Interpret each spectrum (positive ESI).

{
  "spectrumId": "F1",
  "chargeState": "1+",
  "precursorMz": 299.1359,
  "peaks": [[84.0814, 26.4, "C5H10N+"], [110.0717, 7.7, "C5H8N3+ loss of C7H11NO5"], [116.0709, 11.6, "C5H10NO2+ loss of C7H9N3O3"], [122.0715, 24.0, "C6H8N3+ loss of C6H11NO5"], [123.0794, 12.9, "C6H9N3+•"], [181.1092, 19.2, "C8H13N4O+ loss of C4H6O4"], [209.1036, 8.5, "C9H13N4O2+ loss of C3H6O3"], [276.0759, 7.8], [281.1244, 17.5, "C12H17N4O4+ loss of H2O"], [299.1356, 100.0, "precursor"]]
}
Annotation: Tentative composition C12H19N4O5+. Estimated probability 0.63. RT = 19 s

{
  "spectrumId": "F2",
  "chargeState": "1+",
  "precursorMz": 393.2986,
  "peaks": [[81.0704, 13.6, "C6H9+"], [95.0860, 13.3, "C7H11+"], [135.1169, 14.4, "C10H15+"], [147.1168, 11.8, "C11H15+"], [179.0338, 12.4], [215.1793, 16.9, "C16H23+ loss of C8H18O4"], [287.0910, 11.8], [299.0913, 19.2], [339.2677, 12.2, "C24H35O+ loss of 3 H2O"], [357.2788, 100.0, "C24H37O2+ loss of 2 H2O"]]
}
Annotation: [M+H]+ of C24H40O4; a weak lead is Deoxycholic acid, CC(CCC(=O)O)C1CCC2C3CCC4CC(O)CCC4(C)C3CC(O)C12C or something close to it. Likely class: Steroids and steroid derivatives. Estimated probability 0.69. RT = 343 s.
Ranked candidates for C24H40O4 [M+H]+: Deoxycholic acid, CC(CCC(=O)O)C1CCC2C3CCC4CC(O)CCC4(C)C3CC(O)C12C 38% | Hyodeoxycholic acid, CC(CCC(=O)O)C1CCC2C3CC(O)C4CC(O)CCC4(C)C3CCC12C 11% | ChenoDeoxyCholic acid, CC(CCC(=O)O)C1CCC2C3C(O)CC4CC(O)CCC4(C)C3CCC12C 11% | CC(CCC(=O)O)C1CCC2C3CCC4CC(O)CCC4(C)C3C(O)CC12C 4% | other 36%

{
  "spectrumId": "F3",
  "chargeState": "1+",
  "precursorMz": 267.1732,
  "peaks": [[105.0339, 11.2, "C7H5O+ loss of C12H18"], [169.1018, 11.4, "C13H13+ loss of C6H10O"], [180.0803, 12.0], [197.0961, 12.1, "C14H13O+ loss of C5H10"], [209.1326, 19.6, "C16H17+ loss of C3H6O"], [211.1119, 100.0, "C15H15O+ loss of C4H8"], [212.1720, 26.8], [225.1274, 11.3, "C16H17O+ loss of C3H6"], [249.1642, 17.5, "C19H21+ loss of H2O"], [267.1744, 68.2, "precursor"]]
}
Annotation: Tentative composition C19H23O+. A better scan would help confirm this. Estimated probability 0.77. RT = 254 s

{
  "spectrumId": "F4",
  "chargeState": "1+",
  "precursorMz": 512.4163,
  "peaks": [[85.1018, 19.0, "C6H13+"], [89.0603, 100.0, "C4H9O2+"], [133.0861, 69.7, "C6H13O3+"], [177.1121, 25.4, "C8H17O4+"], [221.1378, 6.4, "C10H21O5+"], [229.2163, 14.3, "C14H29O2+"], [273.2431, 14.2, "C16H33O3+"], [327.2003, 19.2], [467.3586, 44.8, "C24H51O8+ loss of C2H7N"], [512.4164, 61.2, "precursor"]]
}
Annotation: C26H58NO8+; most likely C26H54O8 as [M+NH4]+. No structure assigned. Likely class: Organooxygen compounds. Estimated probability 0.81. RT = 363 s.
Ranked candidates for C26H54O8 [M+NH4]+: Dodecylheptaglycol, CCCCCCCCCCCCOCCOCCOCCOCCOCCOCCOCCO 44% | CCCCCCCCCCOCCOCCOCCOCCOCCOCCOCCOCC 19% | other 37%

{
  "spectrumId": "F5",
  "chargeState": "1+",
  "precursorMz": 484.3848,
  "peaks": [[85.1018, 24.4, "C6H13+"], [89.0603, 100.0, "C4H9O2+"], [99.1176, 4.9, "C7H15+"], [133.0861, 70.0, "C6H13O3+"], [177.1124, 16.6, "C8H17O4+"], [229.2159, 16.5, "C14H29O2+"], [299.2591, 25.4], [327.2013, 7.3, "C14H31O8+ loss of C10H23N"], [439.3743, 5.3], [467.3604, 25.4, "C24H51O8+ loss of NH3"]]
}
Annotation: [M+NH4]+ of C24H50O8; a weak lead is CCCCCCCCCCOCCOCCOCCOCCOCCOCCOCCO or something close to it. Likely class: Organooxygen compounds. Estimated probability 0.63. RT = 364 s.
Ranked candidates for C24H50O8 [M+NH4]+: CCCCCCCCCCOCCOCCOCCOCCOCCOCCOCCO 63% | other 37%

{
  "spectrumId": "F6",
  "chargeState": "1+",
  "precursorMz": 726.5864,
  "peaks": [[282.2792, 12.1, "C18H36NO+"], [300.2899, 17.0, "C18H38NO2+"], [318.3004, 100.0, "C18H40NO3+"]]
}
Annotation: Tentative composition C42H80NO8+. Estimated probability 0.82. RT = 309 s

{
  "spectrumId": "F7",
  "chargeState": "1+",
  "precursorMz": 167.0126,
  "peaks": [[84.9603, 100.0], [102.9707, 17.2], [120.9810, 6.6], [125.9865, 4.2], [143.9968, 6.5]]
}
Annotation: Likely inorganic or metal-containing ion. Estimated probability 0.80. RT = 133 s

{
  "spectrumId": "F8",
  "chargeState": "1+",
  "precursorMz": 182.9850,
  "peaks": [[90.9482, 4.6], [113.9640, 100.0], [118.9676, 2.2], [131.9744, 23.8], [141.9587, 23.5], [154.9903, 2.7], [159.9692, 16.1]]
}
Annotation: Likely inorganic or metal-containing ion. Estimated probability 0.80. RT = 236 s

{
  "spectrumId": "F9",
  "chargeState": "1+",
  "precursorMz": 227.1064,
  "peaks": [[91.0547, 12.0, "C7H7+ loss of C8H8O2"], [117.0701, 25.9, "C9H9+ loss of C6H6O2"], [121.0650, 12.2, "C8H9O+ loss of C7H6O"], [129.0700, 5.4, "C10H9+ loss of C5H6O2"], [131.0856, 5.4, "C10H11+ loss of C5H4O2"], [143.0854, 7.2, "C11H11+ loss of C4H4O2"], [149.0597, 21.3, "C9H9O2+ loss of C6H6"], [167.0855, 6.2, "C13H11+ loss of C2H4O2"], [212.0826, 5.3, "C14H12O2+•"], [227.1066, 100.0, "precursor"]]
}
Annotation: [M+H]+ of C15H14O2; best candidate, uncertain: Pinosylvin methyl ether, COc1cc(O)cc(C=Cc2ccccc2)c1. Likely class: Stilbenes. Estimated probability 0.65. RT = 336 s.
Ranked candidates for C15H14O2 [M+H]+: Pinosylvin methyl ether, COc1cc(O)cc(C=Cc2ccccc2)c1 65% | C=C1C(OC)=CC(=O)C1C=Cc1ccccc1 4% | 5-methoxy-2-[(E)-2-phenylethenyl]phenol, COc1ccc(C=Cc2ccccc2)c(O)c1 3% | other 28%

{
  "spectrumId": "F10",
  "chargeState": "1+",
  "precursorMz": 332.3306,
  "peaks": [[91.0548, 34.1, "C7H7+"], [240.2686, 20.1, "C16H34N+ loss of C7H8"], [285.8523, 0.8], [308.8694, 0.8], [332.3311, 100.0, "precursor"]]
}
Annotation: [M]+ of C23H42N; a weak lead is Benzyl-dimethyl-tetradecylammonium, CCCCCCCCCCCCCC[N+](C)(C)Cc1ccccc1 or something close to it. Likely class: Benzene and substituted derivatives. Estimated probability 0.61. RT = 361 s.
Ranked candidates: Benzyl-dimethyl-tetradecylammonium, CCCCCCCCCCCCCC[N+](C)(C)Cc1ccccc1 as [M]+ 61% | Piptamine(antibiotic), CCCCCCCCCCCCCCCN(C)Cc1ccccc1 as [M+H]+ 5% | N-benzylhexadecan-1-amine, CCCCCCCCCCCCCCCCNCc1ccccc1 as [M+H]+ 4% | other 30%

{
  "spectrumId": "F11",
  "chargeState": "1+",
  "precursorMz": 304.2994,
  "peaks": [[91.0548, 33.8, "C7H7+"], [212.2374, 21.3, "C14H30N+ loss of C7H8"], [304.2999, 100.0, "precursor"]]
}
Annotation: Benzododecinium, CCCCCCCCCCCC[N+](C)(C)Cc1ccccc1 or a close isomer (C21H38N, [M]+). Likely class: Benzene and substituted derivatives. Estimated probability 0.97. RT = 322 s.
Ranked candidates for C21H38N [M]+: Benzododecinium, CCCCCCCCCCCC[N+](C)(C)Cc1ccccc1 97% | other 3%

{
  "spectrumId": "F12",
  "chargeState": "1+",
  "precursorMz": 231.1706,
  "peaks": [[84.0815, 17.0, "C5H10N+ loss of C6H13NO3"], [86.0971, 74.5, "C5H12N+ loss of C6H11NO3"], [100.0762, 35.0, "C5H10NO+ loss of C6H13NO2"], [118.0865, 14.0, "C5H12NO2+ loss of C6H11NO"], [132.1022, 18.8, "C6H14NO2+ loss of C5H9NO"], [168.1019, 13.6, "C9H14NO2+ loss of C2H9NO"], [168.1385, 28.0, "C10H18NO+ loss of CH5NO2"], [213.0954, 21.9], [214.1439, 100.0, "C11H20NO3+ loss of NH3"], [231.1701, 39.2, "precursor"]]
}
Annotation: [M+H]+ of C11H22N2O3; a weak lead is 2-(5-aminopentanoylamino)-4-methylpentanoic acid, CC(C)CC(NC(=O)CCCCN)C(=O)O or something close to it. Likely class: Carboxylic acids and derivatives. Estimated probability 0.60. RT = 23 s.
Ranked candidates for C11H22N2O3 [M+H]+: 2-(5-aminopentanoylamino)-4-methylpentanoic acid, CC(C)CC(NC(=O)CCCCN)C(=O)O 60% | other 40%

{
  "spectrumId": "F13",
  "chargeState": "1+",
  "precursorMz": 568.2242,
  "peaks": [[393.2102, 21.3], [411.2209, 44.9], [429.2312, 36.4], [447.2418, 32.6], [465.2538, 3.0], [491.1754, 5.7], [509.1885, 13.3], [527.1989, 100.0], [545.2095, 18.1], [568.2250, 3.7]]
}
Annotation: Candidate ion formulas, none certain: C31H35N3NaO4S+, score 0.15. RT = 313 s

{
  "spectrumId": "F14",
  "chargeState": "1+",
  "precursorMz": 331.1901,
  "peaks": [[145.0647, 6.2, "C10H9O+ loss of C10H18O3"], [171.0802, 5.2, "C12H11O+ loss of C8H16O3"], [203.1066, 90.3, "C13H15O2+ loss of C7H12O2"], [215.1067, 6.5, "C14H15O2+ loss of C6H12O2"], [227.1431, 6.9, "C16H19O+ loss of C4H8O3"], [237.0740, 4.2], [267.1744, 14.7, "C19H23O+ loss of CH2O2 + H2O"], [285.1846, 9.3, "C19H25O2+ loss of CH2O2"], [313.1798, 11.4, "C20H25O3+ loss of H2O"], [331.1903, 100.0, "precursor"]]
}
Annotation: Likely 15-Hydroxy-7-oxodehydroabietic acid, CC(C)(O)c1ccc2c(c1)C(=O)CC1C(C)(C(=O)O)CCCC21C or a close isomer (C20H26O4, [M+H]+). Likely class: Prenol lipids. Estimated probability 0.77. RT = 293 s.
Ranked candidates for C20H26O4 [M+H]+: 15-Hydroxy-7-oxodehydroabietic acid, CC(C)(O)c1ccc2c(c1)C(=O)CC1C(C)(C(=O)O)CCCC21C 43% | C=C1C(=O)C23CCC4C(C)(C(=O)O)CCCC4(C)C2=CCC1(O)C3 4% | other 53%

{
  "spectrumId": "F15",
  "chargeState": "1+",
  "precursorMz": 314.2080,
  "peaks": [[84.0814, 12.7, "C5H10N+"], [100.0762, 21.5, "C5H10NO+"], [110.0717, 13.7, "C5H8N3+"], [116.0710, 100.0, "C5H10NO2+ loss of C10H18N2O2"], [133.0320, 33.6], [182.1177, 16.0, "C10H16NO2+ loss of C5H12N2O2"], [199.1443, 86.9, "C10H19N2O2+ loss of C5H9NO2"], [215.1391, 29.0, "C10H19N2O3+ loss of C5H9NO"], [255.1341, 18.3, "C12H19N2O4+ loss of C3H9N"], [314.2095, 16.1, "precursor"]]
}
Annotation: C15H28N3O4+; most likely C15H27N3O4 as [M+H]+. No structure assigned. Likely class: Carboxylic acids and derivatives. A better scan would help confirm this. Estimated probability 0.88. RT = 21 s

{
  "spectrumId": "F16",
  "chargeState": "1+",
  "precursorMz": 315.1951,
  "peaks": [[113.9640, 22.5], [115.9643, 43.4], [209.1324, 88.3, "C16H17+ loss of C4H10O3"], [215.1006, 38.3], [224.1057, 65.4], [235.1156, 20.9], [251.1795, 100.0, "C19H23+ loss of CH2O2 + H2O"], [269.1899, 25.6, "C19H25O+ loss of CH2O2"], [297.1856, 36.6, "C20H25O2+ loss of H2O"], [315.1954, 29.2, "precursor"]]
}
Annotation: The ion is C20H27O3+. A better scan would help confirm this. Estimated probability 0.98. RT = 287 s

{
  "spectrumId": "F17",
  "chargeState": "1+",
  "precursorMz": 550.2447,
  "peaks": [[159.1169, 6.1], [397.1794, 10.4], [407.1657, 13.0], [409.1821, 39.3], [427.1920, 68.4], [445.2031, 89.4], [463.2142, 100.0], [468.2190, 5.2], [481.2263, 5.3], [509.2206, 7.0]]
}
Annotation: Small ions: 159.1169 C12H15+. RT = 290 s

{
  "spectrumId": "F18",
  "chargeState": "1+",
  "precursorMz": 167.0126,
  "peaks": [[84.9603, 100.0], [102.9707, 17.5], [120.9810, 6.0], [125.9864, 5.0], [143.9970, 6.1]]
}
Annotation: Reads as calcium adduct ion (CaC5H7N2O2+). Estimated probability 0.89. RT = 179 s

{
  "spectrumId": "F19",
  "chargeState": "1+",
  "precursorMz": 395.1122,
  "peaks": [[107.0496, 71.8, "C7H7O+"], [139.0391, 50.5, "C7H7O3+"], [153.0183, 14.2, "C7H5O4+"], [165.0184, 55.4, "C8H5O4+"], [179.0340, 19.5, "C9H7O4+"], [183.0289, 80.1, "C8H7O5+"], [243.0650, 19.1, "C14H11O4+ loss of C8H8O3"], [255.0650, 12.2, "C15H11O4+ loss of C7H8O3"], [289.0710, 23.0, "C15H13O6+ loss of C7H6O"], [301.0708, 100.0, "C16H13O6+ loss of C6H6O"]]
}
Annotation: C22H19O7+; most likely C22H18O7 as [M+H]+. No structure assigned. Likely class: Diarylheptanoids. Estimated probability 0.99. RT = 294 s.
Ranked candidates for C22H18O7 [M+H]+: O=C1c2c(O)cc(O)c(Cc3ccccc3O)c2OC(c2ccc(O)cc2)C1O (in silico) 11% | Gericudranin E, O=C1c2c(cc(O)c(Cc3ccc(O)cc3)c2O)OC(c2ccc(O)cc2)C1O 4% | O=C1c2c(cc(O)c(Cc3ccccc3O)c2O)OC(c2ccc(O)cc2)C1O (in silico) 3% | other 82%

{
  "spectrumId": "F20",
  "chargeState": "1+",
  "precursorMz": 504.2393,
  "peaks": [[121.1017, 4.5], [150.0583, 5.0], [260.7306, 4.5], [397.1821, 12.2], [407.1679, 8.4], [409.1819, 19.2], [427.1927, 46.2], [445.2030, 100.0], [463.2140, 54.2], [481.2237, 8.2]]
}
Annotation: Candidate ion formulas, none certain: C18H38N3O13+, score 0.64. If C18H38N3O13+: main product ions: 463.2140 C16H35N2O13+, 445.2030 C16H33N2O12+, 427.1927 C16H31N2O11+, 409.1819 C16H29N2O10+, 407.1679 C16H27N2O10+, 397.1821 C15H29N2O10+. RT = 292 s

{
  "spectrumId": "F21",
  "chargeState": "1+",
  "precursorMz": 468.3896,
  "peaks": [[85.1017, 26.3, "C6H13+"], [89.0603, 100.0], [133.0861, 60.5], [177.1120, 24.7], [229.2161, 14.5, "C14H29O2+"], [273.2432, 8.1], [283.1757, 29.2, "C12H27O7+ loss of C12H27N"], [327.2895, 36.9], [423.3317, 77.6, "C22H47O7+ loss of C2H7N"], [468.3897, 50.8, "precursor"]]
}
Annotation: [M+NH4]+ of C24H50O7; a weak lead is Hexaethylene glycol monododecyl ether, CCCCCCCCCCCCOCCOCCOCCOCCOCCOCCO or something close to it. Estimated probability 0.51. RT = 364 s.
Ranked candidates for C24H50O7 [M+NH4]+: Hexaethylene glycol monododecyl ether, CCCCCCCCCCCCOCCOCCOCCOCCOCCOCCO 35% | CCCCCCCCCCOCCOCCOCCOCCOCCOCCOCC 15% | other 50%

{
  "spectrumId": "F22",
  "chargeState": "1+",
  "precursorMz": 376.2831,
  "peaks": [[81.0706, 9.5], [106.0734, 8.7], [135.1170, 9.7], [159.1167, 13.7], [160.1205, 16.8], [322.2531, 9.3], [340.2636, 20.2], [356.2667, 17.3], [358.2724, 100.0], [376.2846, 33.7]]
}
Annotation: Tentative composition C23H38NO3+. RT = 292 s

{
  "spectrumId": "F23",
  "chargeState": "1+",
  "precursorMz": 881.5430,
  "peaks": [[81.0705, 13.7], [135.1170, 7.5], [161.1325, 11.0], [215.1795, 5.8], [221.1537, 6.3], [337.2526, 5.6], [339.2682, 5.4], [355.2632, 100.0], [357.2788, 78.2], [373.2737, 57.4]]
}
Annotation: Small ions: 161.1325 C12H17+, 135.1170 C10H15+, 81.0705 C6H9+. RT = 316 s

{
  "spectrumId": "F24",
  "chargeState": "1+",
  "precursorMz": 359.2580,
  "peaks": [[107.0863, 13.1, "C8H11+"], [137.0598, 25.5, "C8H9O2+"], [147.1168, 17.4, "C11H15+"], [159.1169, 31.2, "C12H15+"], [161.1327, 17.2, "C12H17+ loss of C11H18O3"], [173.1323, 14.3, "C13H17+ loss of C10H18O3"], [281.2265, 15.8, "C21H29+ loss of C2H6O3"], [323.2378, 23.0, "C23H31O+ loss of 2 H2O"], [341.2477, 100.0, "C23H33O2+ loss of H2O"], [359.2582, 22.0, "precursor"]]
}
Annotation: [M+H-2H2O]+ of C23H38O5, probably Norcholic acid, CC(CC(=O)O)C1CCC2C3C(O)CC4CC(O)CCC4(C)C3CC(O)C12C. Likely class: Steroids and steroid derivatives. Estimated probability 0.75. RT = 269 s.
Ranked candidates for C23H38O5 [M+H-2H2O]+: Norcholic acid, CC(CC(=O)O)C1CCC2C3C(O)CC4CC(O)CCC4(C)C3CC(O)C12C 75% | Noravicholic acid, CC(CC(=O)O)C1C(O)CC2C3C(O)CC4CC(O)CCC4(C)C3CCC21C 5% | other 20%

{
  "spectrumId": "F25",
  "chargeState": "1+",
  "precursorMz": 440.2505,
  "peaks": [[84.0815, 42.7, "C5H10N+"], [86.0970, 73.1, "C5H12N+"], [87.0559, 71.4, "C3H7N2O+"], [116.0709, 92.1, "C5H10NO2+"], [183.1492, 45.0, "C10H19N2O+"], [211.1443, 63.0, "C11H19N2O2+"], [212.1032, 74.6, "C9H14N3O3+"], [213.1235, 100.0, "C10H17N2O3+"], [230.1134, 45.7, "C9H16N3O4+"], [327.1662, 26.6, "C14H23N4O5+ loss of C6H11NO"]]
}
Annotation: C20H34N5O6+; most likely C20H33N5O6 as [M+H]+. No structure assigned. A better scan would help confirm this. Estimated probability 0.89. RT = 20 s.
Ranked candidates for C20H33N5O6 [M+H]+: CCC(C)C(N)C(=O)N1CCCC1C(=O)NC(CC(N)=O)C(=O)N1CCCC1C(=O)O (in silico) 6% | CC(C)CC(N)C(=O)N1CCCC1C(=O)NC(CC(N)=O)C(=O)N1CCCC1C(=O)O (in silico) 4% | other 90%

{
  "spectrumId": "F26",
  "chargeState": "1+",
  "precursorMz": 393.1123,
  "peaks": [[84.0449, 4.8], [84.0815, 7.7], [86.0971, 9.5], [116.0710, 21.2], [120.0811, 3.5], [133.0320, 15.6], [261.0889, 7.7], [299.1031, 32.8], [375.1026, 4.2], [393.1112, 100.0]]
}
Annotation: Neutral losses: H2O to 375.1026. Small ions: 120.0811 C8H10N+, 116.0710 C5H10NO2+, 86.0971 C5H12N+, 84.0815 C5H10N+, 84.0449 C4H6NO+. Often a marker: 86.0971 (leucine or isoleucine immonium), 84.0815 (lysine or pipecolate immonium); isomers are possible. RT = 25 s

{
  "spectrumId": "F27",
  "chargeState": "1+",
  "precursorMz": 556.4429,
  "peaks": [[85.1018, 24.9, "C6H13+"], [87.0446, 6.6, "C4H7O2+"], [89.0603, 100.0, "C4H9O2+"], [133.0861, 61.4, "C6H13O3+"], [177.1123, 17.7, "C8H17O4+"], [229.2168, 13.1, "C14H29O2+"], [273.2406, 6.9], [371.2270, 10.5, "C16H35O9+ loss of C12H27N"], [511.3841, 20.1, "C26H55O9+ loss of C2H7N"], [556.4434, 33.9, "precursor"]]
}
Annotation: [M+NH4]+ of C28H58O9; a weak lead is Octaethylene glycol monododecyl ether, CCCCCCCCCCCCOCCOCCOCCOCCOCCOCCOCCOCCO or something close to it. Likely class: Organooxygen compounds. Estimated probability 0.55. RT = 364 s.
Ranked candidates for C28H58O9 [M+NH4]+: Octaethylene glycol monododecyl ether, CCCCCCCCCCCCOCCOCCOCCOCCOCCOCCOCCOCCO 55% | other 45%

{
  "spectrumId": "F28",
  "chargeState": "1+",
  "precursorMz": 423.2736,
  "peaks": [[107.0860, 19.9, "C8H11+"], [145.1013, 26.1, "C11H13+"], [305.2272, 31.0, "C23H29+ loss of CH10O6"], [323.2369, 34.6, "C23H31O+ loss of CH8O5"], [333.2214, 21.6, "C24H29O+ loss of H10O5"], [341.2470, 43.1, "C23H33O2+ loss of CH6O4"], [351.2321, 98.7, "C24H31O2+ loss of H8O4"], [369.2421, 100.0, "C24H33O3+ loss of 3 H2O"], [387.2521, 62.3], [405.2633, 29.4, "C24H37O5+ loss of H2O"]]
}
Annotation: C24H39O6+; most likely C24H38O6 as [M+H]+. No structure assigned. Likely class: Steroids and steroid derivatives. Estimated probability 0.87. RT = 256 s.
Ranked candidates for C24H38O6 [M+H]+: CC(CCC(=O)O)C1CCC2C3C(O)CC4CC(O)CCC4(C)C3C(=O)C(O)C12C 17% | CC(CCC(=O)O)C1CCC2C3C(=O)C(O)C4CC(O)CCC4(C)C3CC(O)C12C 13% | other 70%

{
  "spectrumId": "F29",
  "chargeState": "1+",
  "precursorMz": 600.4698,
  "peaks": [[85.1018, 19.5, "C6H13+"], [89.0602, 100.0, "C4H9O2+"], [117.0910, 8.3, "C6H13O2+"], [133.0861, 69.9, "C6H13O3+"], [177.1130, 20.5, "C8H17O4+"], [221.1387, 7.5, "C10H21O5+"], [229.2164, 11.3, "C14H29O2+"], [273.2416, 7.9], [555.4095, 15.9, "C28H59O10+ loss of C2H7N"], [600.4695, 48.8, "precursor"]]
}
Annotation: Likely Polidocanol, CCCCCCCCCCCCOCCOCCOCCOCCOCCOCCOCCOCCOCCO or a close isomer (C30H62O10, [M+NH4]+). Likely class: Organooxygen compounds. Estimated probability 0.84. RT = 363 s.
Ranked candidates for C30H62O10 [M+NH4]+: Polidocanol, CCCCCCCCCCCCOCCOCCOCCOCCOCCOCCOCCOCCOCCO 84% | other 16%

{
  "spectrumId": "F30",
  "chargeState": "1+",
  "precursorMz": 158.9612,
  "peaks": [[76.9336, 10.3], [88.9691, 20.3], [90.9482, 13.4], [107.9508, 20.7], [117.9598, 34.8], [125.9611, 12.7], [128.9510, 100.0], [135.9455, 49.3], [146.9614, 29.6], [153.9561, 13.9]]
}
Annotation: Likely inorganic or metal-containing ion. Estimated probability 0.80. RT = 166 s

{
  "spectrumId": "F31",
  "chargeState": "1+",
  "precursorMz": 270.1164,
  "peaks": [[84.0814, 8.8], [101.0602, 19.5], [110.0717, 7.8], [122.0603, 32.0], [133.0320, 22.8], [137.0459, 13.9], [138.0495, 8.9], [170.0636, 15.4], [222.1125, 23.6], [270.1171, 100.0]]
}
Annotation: Neutral losses: CH4S to 222.1125. Small ions: 122.0603 C7H8NO+, 110.0717 C5H8N3+, 101.0602 C5H9O2+, 84.0814 C5H10N+. Often a marker: 110.0717 (histidine immonium), 84.0814 (lysine or pipecolate immonium); isomers are possible. Candidate ion formulas, none certain: C13H20NO3S+, score 0.34. RT = 20 s

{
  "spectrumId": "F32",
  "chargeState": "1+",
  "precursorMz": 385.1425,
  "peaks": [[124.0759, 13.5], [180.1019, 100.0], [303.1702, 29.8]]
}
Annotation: Candidate ion formulas, none certain: C17H25N2O6S+, score 0.63. The first would be C17H24N2O6S as [M+H]+. If C17H25N2O6S+: peaks explained: 303.1702 C17H23N2O3+, 180.1019 C10H14NO2+, 124.0759 C7H10NO+. RT = 248 s

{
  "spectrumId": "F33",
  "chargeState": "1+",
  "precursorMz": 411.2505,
  "peaks": [[107.0497, 33.8, "C7H7O+"], [141.0540, 6.0, "C7H9O3+"], [153.0551, 5.8, "C8H9O3+"], [179.0343, 5.2, "C9H7O4+"], [181.0494, 4.8, "C9H9O4+"], [193.0498, 14.3, "C10H9O4+"], [259.0956, 5.5], [287.0917, 14.2], [299.0914, 12.9], [411.2501, 100.0, "precursor"]]
}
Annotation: C24H36NaO4+; most likely C24H36O4 as [M+Na]+. No structure assigned. Likely class: Steroids and steroid derivatives. Another ion of the same compound would help confirm this. Estimated probability 0.70. RT = 311 s

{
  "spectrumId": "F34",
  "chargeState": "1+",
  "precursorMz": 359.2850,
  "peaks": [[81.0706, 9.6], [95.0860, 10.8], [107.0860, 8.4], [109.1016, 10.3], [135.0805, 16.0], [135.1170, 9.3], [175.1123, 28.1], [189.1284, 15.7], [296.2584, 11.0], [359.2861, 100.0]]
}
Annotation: Small ions: 135.1170 C10H15+, 135.0805 C9H11O+, 109.1016 C8H13+, 107.0860 C8H11+, 95.0860 C7H11+, 81.0706 C6H9+. RT = 350 s

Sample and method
Sample origin: Mus musculus
Mass spectrometer: Q Exactive
Study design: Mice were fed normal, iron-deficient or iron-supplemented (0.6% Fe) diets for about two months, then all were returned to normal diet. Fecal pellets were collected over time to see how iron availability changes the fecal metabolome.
Extract: methanol-water (4:1)
Material: feces
Time: day 96
Health: healthy
Diet phase: returned to normal diet
Method: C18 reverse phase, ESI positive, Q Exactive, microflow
Treatment: normal diet (control)
Data set: 09182020 Mouse diet study microflow
Accession: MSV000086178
